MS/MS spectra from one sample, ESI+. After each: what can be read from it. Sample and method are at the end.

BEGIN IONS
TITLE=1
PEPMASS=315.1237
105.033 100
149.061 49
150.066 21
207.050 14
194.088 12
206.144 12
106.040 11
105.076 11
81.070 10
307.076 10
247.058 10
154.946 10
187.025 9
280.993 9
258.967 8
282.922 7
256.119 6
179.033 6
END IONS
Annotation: [M+H]+ of C18H18O5; best candidate, uncertain: Diethylene glycol dibenzoate, O=C(OCCOCCOC(=O)c1ccccc1)c1ccccc1. tR 2.2 min.
Ranked candidates for C18H18O5 [M+H]+: Diethylene glycol dibenzoate, O=C(OCCOCCOC(=O)c1ccccc1)c1ccccc1: 69%; something else: 31%
Assigned peaks: 179.033: C9H7O4+ loss of C9H12O; 149.061: C9H9O2+ loss of C9H10O3; 105.033: C7H5O+; 81.070: C6H9+

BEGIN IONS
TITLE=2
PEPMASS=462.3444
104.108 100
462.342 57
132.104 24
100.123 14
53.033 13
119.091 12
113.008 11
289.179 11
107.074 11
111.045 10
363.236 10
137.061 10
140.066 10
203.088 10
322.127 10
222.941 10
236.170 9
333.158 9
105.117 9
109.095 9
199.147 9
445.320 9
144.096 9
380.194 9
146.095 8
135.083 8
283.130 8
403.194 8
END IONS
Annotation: Small ions: 137.061 C8H9O2+, 111.045 C6H7O2+, 104.108 C5H14NO+. Possible markers: 104.108 (choline). No formula scored well. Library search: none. tR 5.8 min.

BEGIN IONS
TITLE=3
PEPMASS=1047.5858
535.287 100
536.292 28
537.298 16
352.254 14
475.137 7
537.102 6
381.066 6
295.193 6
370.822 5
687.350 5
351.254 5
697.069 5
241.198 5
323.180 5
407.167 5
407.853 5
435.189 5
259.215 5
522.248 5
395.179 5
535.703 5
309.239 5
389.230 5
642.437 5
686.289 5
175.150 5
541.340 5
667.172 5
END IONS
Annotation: Ion formula probably C54H88NaO18+. Much of the strong signal is not assigned to this ion. tR 5.9 min.

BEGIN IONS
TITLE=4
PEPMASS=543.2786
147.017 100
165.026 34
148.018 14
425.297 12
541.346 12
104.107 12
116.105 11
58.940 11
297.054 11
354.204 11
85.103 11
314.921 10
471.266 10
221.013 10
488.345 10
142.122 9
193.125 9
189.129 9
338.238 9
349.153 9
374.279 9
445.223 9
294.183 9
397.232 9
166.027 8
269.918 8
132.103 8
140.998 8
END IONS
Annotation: Small ions: 132.103 C6H14NO2+, 104.107 C5H14NO+. No formula scored well. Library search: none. tR 6.7 min.

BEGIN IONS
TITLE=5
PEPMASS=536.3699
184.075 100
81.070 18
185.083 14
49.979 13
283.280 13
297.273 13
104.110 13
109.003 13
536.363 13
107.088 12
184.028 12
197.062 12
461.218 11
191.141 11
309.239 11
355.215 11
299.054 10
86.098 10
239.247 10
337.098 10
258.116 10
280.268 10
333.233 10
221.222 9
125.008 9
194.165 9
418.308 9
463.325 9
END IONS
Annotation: Ion C27H55NO7P+, likely [M+H]+ of C27H54NO7P; structure open. Class: Glycerophospholipids. tR 7.2 min.
Assigned peaks: 418.308: C22H45NO4P+ loss of C5H10O3; 81.070: C6H9+

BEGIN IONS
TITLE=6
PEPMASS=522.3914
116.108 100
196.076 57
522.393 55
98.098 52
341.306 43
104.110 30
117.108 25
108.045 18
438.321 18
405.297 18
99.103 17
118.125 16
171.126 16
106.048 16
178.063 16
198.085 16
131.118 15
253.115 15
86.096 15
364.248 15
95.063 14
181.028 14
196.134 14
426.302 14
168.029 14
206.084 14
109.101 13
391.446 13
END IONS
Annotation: Small ions: 116.108 C6H14NO+, 109.101 C8H13+, 86.096 C5H12N+. No formula scored well. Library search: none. tR 7.4 min.

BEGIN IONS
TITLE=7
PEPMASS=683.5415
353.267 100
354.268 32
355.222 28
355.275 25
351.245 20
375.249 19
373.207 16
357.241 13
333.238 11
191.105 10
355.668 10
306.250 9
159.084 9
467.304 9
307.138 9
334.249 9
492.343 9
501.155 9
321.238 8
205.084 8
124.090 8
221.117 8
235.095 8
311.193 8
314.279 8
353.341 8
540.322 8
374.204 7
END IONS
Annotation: Ion formula probably C38H76NaO8+. The call may need more than this one scan. tR 7.7 min.
Assigned peaks: 353.341: C23H45O2+; 321.238: C18H34NaO3+; 221.117: C13H17O3+

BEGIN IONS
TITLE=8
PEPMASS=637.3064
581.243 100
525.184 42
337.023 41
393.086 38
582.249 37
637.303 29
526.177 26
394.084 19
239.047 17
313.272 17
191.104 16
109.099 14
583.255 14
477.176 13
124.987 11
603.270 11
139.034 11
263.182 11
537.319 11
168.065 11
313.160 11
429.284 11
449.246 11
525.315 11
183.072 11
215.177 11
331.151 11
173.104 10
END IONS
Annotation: Neutral losses: C4H8 to 581.243. No formula scored well. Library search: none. tR 8.0 min.

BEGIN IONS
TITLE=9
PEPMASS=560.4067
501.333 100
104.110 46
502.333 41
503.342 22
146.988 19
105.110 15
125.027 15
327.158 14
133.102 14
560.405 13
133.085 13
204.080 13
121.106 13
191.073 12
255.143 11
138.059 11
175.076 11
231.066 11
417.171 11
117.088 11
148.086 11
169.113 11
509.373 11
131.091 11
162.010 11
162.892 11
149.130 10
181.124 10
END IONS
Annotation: Ion formula probably C28H60NNaO6P+. This ion alone may not settle the call. tR 8.5 min.

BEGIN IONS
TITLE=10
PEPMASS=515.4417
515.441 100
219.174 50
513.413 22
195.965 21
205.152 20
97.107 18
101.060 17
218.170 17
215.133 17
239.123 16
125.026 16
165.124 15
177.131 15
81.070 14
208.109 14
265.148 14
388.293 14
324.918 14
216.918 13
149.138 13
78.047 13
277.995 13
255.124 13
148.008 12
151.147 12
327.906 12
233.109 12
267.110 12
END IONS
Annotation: Small ions: 149.138 C5H17N4O+, 81.070 C6H9+. No formula scored well. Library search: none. tR 11.3 min.

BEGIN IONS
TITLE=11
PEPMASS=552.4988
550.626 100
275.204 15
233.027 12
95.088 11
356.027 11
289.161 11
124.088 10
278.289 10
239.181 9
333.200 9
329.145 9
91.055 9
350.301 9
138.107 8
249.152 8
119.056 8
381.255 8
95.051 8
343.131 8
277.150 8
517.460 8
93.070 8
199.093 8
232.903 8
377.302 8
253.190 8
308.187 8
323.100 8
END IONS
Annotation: Small ions: 93.070 C7H9+, 91.055 C7H7+. No formula scored well. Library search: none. tR 11.4 min.

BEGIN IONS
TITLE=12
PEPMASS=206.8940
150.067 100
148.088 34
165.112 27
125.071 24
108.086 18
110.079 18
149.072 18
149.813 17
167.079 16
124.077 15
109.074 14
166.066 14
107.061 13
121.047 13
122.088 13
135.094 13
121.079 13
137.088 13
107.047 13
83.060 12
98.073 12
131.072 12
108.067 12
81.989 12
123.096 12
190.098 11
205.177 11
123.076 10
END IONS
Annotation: No formula scored well. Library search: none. tR 12.7 min.

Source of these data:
Organism or sample type: Porites
Mass spectrometer: maXis
Study design: Coral (Porites) samples were collected to allow 3D visualization of the coral metabolome.
This injection: material: coral tissue
Dataset: 3D Coral Metabolomics
Accession: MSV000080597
